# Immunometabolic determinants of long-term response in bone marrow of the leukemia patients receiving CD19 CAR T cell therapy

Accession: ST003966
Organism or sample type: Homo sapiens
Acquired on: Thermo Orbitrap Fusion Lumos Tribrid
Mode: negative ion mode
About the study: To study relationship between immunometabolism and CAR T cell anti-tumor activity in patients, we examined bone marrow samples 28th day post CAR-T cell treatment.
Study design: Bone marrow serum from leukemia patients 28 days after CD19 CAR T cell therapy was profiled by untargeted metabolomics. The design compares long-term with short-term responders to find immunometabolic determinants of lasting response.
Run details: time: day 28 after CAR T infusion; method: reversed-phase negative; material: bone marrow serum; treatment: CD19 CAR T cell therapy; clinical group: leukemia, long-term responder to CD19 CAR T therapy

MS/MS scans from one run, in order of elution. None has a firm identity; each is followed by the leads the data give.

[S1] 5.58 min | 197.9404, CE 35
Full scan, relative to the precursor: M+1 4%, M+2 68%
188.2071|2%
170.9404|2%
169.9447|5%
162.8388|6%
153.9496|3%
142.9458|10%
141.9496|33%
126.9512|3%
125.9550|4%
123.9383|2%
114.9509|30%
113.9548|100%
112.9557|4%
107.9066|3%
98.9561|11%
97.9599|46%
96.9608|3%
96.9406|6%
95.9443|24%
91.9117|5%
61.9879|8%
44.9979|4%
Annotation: Likely inorganic or metal-containing ion. (p = 0.80)

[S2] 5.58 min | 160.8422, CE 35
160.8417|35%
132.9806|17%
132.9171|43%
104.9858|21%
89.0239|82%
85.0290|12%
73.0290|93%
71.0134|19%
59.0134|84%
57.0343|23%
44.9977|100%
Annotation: No formula scored well. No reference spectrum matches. The spectrum may be mixed.

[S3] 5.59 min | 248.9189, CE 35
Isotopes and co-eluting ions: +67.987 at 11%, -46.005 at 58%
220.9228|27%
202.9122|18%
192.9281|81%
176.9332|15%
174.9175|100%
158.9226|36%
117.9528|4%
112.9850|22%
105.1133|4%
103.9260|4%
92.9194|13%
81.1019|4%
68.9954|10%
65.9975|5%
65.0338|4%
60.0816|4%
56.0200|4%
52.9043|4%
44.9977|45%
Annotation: Likely inorganic or metal-containing ion. (p = 0.80)

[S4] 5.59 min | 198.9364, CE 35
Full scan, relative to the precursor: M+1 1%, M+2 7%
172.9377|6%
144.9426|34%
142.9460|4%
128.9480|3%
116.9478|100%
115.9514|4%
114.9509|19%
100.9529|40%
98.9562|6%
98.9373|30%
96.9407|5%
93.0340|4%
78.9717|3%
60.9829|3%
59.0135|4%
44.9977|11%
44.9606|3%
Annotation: Likely inorganic or metal-containing ion. (p = 0.80)

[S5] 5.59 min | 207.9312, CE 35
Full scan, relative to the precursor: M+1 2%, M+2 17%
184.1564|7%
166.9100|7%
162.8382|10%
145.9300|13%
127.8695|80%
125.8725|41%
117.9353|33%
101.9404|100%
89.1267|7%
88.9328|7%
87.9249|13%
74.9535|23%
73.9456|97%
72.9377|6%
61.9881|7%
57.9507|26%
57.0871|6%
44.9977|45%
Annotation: Likely inorganic or metal-containing ion. (p = 0.80)

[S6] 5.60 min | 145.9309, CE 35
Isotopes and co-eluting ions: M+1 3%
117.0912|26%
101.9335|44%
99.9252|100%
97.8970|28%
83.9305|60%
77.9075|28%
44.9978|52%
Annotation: Likely inorganic or metal-containing ion. (p = 0.80)

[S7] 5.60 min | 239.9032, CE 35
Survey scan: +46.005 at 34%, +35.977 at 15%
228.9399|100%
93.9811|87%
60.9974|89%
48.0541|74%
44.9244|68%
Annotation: Likely inorganic or metal-containing ion. (p = 0.65)

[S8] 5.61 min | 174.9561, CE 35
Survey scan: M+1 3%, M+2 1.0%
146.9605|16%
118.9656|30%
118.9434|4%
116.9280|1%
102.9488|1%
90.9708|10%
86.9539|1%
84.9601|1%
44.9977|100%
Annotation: Likely inorganic or metal-containing ion. (p = 0.80)

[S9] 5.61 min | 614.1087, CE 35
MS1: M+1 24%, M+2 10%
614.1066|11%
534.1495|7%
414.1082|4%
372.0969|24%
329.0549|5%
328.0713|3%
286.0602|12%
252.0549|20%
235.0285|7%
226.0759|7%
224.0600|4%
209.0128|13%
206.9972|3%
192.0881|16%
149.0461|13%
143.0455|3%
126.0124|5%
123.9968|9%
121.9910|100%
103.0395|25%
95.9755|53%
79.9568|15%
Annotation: No formula scored well. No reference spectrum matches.

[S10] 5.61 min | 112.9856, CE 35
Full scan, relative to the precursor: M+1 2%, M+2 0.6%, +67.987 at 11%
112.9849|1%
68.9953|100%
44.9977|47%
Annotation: Likely Trifluoroacetic acid, O=C(O)C(F)(F)F (C2HF3O2, [M-H]-). (p = 0.81).
Peak assignments: 68.9953 CF3- loss of CO2; 112.9849 C2F3O2- precursor
Chance of each structure for C2HF3O2 [M-H]-: Trifluoroacetic acid, O=C(O)C(F)(F)F 81%; none of these 19%

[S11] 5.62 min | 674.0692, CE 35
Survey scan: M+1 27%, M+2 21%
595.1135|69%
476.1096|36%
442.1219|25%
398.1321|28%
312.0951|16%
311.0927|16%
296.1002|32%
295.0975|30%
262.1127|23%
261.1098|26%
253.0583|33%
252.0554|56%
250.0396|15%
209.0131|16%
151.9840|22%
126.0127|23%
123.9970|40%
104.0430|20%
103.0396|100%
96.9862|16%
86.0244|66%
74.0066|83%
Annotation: No formula scored well. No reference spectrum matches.

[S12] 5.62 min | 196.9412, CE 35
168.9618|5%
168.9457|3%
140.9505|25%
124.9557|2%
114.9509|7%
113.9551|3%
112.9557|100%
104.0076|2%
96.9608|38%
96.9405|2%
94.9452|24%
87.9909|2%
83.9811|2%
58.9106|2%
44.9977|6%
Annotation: Likely inorganic or metal-containing ion. (p = 0.80)

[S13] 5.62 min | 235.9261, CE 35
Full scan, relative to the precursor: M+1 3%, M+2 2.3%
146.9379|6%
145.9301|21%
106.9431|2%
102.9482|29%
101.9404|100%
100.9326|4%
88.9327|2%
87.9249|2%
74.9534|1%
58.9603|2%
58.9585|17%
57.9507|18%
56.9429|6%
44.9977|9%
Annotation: Likely inorganic or metal-containing ion. (p = 0.80)

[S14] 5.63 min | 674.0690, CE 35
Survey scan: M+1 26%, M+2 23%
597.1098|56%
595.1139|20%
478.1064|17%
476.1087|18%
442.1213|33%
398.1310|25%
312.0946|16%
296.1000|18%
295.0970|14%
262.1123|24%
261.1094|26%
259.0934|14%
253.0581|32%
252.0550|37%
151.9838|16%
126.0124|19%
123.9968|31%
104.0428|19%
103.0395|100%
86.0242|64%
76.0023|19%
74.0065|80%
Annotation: No formula scored well. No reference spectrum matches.

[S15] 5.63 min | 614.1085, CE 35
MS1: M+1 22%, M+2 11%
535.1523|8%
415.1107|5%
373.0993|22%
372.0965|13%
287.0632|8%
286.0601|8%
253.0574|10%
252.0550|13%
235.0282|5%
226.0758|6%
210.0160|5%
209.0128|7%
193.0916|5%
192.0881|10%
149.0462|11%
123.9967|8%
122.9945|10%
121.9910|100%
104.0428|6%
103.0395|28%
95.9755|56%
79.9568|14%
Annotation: No formula scored well. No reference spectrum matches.

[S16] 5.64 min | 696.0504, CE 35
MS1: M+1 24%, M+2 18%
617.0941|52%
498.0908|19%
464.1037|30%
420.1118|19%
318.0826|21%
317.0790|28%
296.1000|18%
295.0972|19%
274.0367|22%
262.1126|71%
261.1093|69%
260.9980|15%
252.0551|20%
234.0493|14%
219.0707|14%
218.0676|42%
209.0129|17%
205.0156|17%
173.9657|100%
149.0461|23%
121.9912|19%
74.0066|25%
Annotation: No formula scored well. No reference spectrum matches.

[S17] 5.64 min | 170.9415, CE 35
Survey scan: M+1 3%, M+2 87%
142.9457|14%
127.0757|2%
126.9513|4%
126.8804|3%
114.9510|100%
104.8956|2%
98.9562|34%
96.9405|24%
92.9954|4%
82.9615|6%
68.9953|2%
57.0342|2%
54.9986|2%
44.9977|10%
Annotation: Likely inorganic or metal-containing ion. (p = 0.80)

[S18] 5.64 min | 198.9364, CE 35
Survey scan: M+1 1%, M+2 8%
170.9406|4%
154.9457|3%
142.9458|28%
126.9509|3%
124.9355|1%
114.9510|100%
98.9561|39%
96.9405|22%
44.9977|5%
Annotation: Likely inorganic or metal-containing ion. (p = 0.80)

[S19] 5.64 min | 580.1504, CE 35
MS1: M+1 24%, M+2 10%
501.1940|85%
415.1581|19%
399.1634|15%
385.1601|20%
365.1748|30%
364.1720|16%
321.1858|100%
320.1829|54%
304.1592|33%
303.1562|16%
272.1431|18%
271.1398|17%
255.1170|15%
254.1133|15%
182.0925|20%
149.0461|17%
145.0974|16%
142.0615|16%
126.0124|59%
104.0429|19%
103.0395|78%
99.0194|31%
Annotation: No formula scored well. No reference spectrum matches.

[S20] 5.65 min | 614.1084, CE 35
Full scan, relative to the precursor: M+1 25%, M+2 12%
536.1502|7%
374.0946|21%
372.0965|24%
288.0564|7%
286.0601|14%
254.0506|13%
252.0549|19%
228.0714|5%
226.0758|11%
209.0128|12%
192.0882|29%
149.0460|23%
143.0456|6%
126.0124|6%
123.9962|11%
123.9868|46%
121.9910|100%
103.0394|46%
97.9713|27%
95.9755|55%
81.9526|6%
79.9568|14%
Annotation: No formula scored well. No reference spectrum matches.

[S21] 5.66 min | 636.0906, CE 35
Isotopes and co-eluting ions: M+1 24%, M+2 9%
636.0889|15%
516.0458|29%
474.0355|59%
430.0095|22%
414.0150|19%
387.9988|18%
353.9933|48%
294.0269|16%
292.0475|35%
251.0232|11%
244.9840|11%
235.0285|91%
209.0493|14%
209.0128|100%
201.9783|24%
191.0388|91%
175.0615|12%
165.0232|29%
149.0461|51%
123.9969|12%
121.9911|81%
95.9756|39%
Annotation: Precursor loses C6H10O5 to 474.0355. No formula scored well. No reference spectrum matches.

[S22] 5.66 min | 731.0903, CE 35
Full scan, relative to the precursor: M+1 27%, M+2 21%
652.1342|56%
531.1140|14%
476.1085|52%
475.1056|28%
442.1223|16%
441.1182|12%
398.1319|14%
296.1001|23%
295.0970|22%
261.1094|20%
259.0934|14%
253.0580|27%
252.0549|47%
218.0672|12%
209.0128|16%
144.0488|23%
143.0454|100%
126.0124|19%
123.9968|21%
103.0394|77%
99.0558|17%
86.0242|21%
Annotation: No formula scored well. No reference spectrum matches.
